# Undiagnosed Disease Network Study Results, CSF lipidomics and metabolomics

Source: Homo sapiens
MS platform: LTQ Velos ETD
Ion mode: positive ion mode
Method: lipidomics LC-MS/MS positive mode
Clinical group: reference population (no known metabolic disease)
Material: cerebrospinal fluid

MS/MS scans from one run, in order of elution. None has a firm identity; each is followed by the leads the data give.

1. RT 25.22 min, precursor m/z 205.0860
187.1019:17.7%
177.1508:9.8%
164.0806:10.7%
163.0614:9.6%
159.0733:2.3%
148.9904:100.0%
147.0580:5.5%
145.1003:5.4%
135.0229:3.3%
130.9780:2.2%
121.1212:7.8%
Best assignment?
Best ion formula, uncertain: C12H13O3+. This scan alone may not settle the call. Much of the strong signal is not assigned to this ion.

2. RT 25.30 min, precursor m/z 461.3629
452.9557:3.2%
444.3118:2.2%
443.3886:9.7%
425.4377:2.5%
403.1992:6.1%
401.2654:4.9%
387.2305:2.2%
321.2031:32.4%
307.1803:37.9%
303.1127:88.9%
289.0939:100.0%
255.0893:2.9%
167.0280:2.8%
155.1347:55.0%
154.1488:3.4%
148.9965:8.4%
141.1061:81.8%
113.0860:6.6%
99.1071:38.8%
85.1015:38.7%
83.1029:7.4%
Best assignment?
The ion is C29H49O4+. This scan alone may not settle the call. Much of the strong signal is not assigned to this ion.

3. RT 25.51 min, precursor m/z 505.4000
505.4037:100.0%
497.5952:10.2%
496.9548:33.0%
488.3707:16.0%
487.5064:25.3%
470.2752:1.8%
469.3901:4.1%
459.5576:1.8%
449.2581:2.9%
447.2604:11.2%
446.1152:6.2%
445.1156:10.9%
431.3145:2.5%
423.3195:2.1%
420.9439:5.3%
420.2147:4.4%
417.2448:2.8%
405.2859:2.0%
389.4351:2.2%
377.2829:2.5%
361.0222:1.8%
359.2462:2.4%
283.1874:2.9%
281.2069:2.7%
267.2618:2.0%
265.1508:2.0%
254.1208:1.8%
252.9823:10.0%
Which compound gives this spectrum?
Best ion formula, uncertain: C30H53N2O4+. This scan alone may not settle the call.

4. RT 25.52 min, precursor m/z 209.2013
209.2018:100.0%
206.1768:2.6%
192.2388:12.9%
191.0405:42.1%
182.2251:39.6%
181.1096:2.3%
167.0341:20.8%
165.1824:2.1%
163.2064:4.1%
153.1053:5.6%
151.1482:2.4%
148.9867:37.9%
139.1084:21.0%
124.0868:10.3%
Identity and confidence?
The ion is C13H25N2+. This scan alone may not settle the call.

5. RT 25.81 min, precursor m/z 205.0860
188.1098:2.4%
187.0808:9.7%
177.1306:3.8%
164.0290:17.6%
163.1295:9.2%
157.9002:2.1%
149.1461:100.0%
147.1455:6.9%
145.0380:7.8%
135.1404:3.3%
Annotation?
Best ion formula, uncertain: C12H13O3+. This scan alone may not settle the call. Much of the strong signal is not assigned to this ion.

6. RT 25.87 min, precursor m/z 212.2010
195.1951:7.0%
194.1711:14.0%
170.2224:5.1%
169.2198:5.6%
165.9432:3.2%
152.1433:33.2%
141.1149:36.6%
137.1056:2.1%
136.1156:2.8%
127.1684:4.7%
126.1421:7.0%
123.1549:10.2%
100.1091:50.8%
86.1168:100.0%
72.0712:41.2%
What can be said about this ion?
Best ion formula, uncertain: C13H26NO+. This scan alone may not settle the call.

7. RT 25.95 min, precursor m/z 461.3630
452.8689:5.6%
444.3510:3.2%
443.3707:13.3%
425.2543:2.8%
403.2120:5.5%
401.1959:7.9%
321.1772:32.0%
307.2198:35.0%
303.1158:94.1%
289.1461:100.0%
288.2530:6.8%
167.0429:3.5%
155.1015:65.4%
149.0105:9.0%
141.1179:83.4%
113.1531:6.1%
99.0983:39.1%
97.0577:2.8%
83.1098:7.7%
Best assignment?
Best ion formula, uncertain: C29H49O4+. This scan alone may not settle the call. Much of the strong signal is not assigned to this ion.

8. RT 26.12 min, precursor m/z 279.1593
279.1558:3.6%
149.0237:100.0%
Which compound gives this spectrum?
Ion C16H23O4+, likely [M+H]+ of C16H22O4; structure open. Class: Benzene and substituted derivatives.
Peak assignments: m/z 149.0237 C8H5O3+
Candidates for C16H22O4 [M+H]+, with the chance of each: Dibutyl phthalate, CCCCOC(=O)c1ccccc1C(=O)OCCCC 30% | Diisobutyl phthalate, CC(C)COC(=O)c1ccccc1C(=O)OCC(C)C 7% | Octyl hydrogen phthalate, CCCCCCCCOC(=O)c1ccccc1C(=O)O 7% | something else 56%

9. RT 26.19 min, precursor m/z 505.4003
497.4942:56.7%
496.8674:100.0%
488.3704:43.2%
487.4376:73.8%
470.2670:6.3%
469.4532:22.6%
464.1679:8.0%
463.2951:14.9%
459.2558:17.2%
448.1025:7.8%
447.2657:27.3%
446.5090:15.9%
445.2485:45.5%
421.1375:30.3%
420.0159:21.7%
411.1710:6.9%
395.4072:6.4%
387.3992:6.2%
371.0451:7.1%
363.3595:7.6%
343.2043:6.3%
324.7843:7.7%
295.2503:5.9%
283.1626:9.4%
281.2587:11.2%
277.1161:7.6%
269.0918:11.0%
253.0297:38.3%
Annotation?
Reads as siloxane background ion. This scan alone may not settle the call.

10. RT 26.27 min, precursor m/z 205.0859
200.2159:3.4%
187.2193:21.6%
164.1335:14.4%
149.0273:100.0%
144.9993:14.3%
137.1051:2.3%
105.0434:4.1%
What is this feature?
Best ion formula, uncertain: C12H13O3+. Much of the strong signal is not assigned to this ion.

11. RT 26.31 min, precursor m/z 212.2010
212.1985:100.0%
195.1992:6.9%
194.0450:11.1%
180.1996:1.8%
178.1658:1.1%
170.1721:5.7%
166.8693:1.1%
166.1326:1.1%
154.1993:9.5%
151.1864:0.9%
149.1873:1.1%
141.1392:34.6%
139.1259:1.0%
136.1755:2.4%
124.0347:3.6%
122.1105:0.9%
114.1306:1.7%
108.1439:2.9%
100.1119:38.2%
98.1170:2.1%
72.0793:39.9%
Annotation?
Small ions: 141.1392 C8H17N2+, 100.1119 C6H14N+.

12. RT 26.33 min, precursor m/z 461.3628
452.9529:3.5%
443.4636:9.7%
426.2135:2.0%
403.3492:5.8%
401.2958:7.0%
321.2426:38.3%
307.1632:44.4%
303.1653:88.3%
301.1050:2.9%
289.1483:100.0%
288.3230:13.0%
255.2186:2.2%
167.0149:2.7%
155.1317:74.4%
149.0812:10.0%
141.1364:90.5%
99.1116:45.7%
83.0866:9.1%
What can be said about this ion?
The ion is C29H49O4+. This scan alone may not settle the call. Much of the strong signal is not assigned to this ion.

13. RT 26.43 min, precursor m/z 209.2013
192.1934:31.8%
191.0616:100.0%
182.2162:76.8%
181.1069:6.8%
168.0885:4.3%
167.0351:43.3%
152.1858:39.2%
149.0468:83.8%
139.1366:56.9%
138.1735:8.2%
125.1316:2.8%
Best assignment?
The ion is C13H25N2+. This scan alone may not settle the call.

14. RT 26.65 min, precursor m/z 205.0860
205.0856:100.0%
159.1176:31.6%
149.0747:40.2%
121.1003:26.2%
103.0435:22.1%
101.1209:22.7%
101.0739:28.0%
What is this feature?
Best ion formula, uncertain: C12H13O3+. This scan alone may not settle the call.

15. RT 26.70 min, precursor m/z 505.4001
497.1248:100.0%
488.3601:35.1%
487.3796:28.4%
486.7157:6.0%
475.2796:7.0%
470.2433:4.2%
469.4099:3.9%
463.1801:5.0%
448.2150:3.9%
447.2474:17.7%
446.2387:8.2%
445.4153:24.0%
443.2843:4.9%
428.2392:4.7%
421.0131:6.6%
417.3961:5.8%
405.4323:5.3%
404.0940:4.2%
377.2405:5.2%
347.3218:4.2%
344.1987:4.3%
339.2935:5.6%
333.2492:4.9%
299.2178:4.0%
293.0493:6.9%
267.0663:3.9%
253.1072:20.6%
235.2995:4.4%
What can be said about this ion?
Best ion formula, uncertain: C30H53N2O4+. This scan alone may not settle the call.

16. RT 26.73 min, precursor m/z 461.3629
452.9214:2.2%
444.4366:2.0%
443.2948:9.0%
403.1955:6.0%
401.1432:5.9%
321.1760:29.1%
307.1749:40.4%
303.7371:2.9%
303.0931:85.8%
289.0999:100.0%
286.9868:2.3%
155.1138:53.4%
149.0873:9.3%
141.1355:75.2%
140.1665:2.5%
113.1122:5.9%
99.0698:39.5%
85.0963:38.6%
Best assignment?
Best ion formula, uncertain: C29H49O4+. This scan alone may not settle the call. Much of the strong signal is not assigned to this ion.

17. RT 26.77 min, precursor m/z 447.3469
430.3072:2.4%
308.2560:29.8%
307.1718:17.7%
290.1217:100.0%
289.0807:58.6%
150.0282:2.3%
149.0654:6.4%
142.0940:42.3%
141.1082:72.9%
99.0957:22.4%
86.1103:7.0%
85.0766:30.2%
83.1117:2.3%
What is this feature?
Best ion formula, uncertain: C28H47O4+. This scan alone may not settle the call. Much of the strong signal is not assigned to this ion.

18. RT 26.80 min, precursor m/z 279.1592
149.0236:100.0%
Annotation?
Ion C16H23O4+, likely [M+H]+ of C16H22O4; structure open. Class: Benzene and substituted derivatives.
Peak assignments: m/z 149.0236 C8H5O3+
Candidates for C16H22O4 [M+H]+, with the chance of each: Dibutyl phthalate, CCCCOC(=O)c1ccccc1C(=O)OCCCC 30% | Diisobutyl phthalate, CC(C)COC(=O)c1ccccc1C(=O)OCC(C)C 5% | Octyl hydrogen phthalate, CCCCCCCCOC(=O)c1ccccc1C(=O)O 4% | something else 61%

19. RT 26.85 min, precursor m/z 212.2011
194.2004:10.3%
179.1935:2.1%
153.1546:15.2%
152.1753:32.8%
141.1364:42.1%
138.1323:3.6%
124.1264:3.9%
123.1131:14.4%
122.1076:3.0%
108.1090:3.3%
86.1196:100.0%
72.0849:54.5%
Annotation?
Best ion formula, uncertain: C13H26NO+. This scan alone may not settle the call. Much of the strong signal is not assigned to this ion.
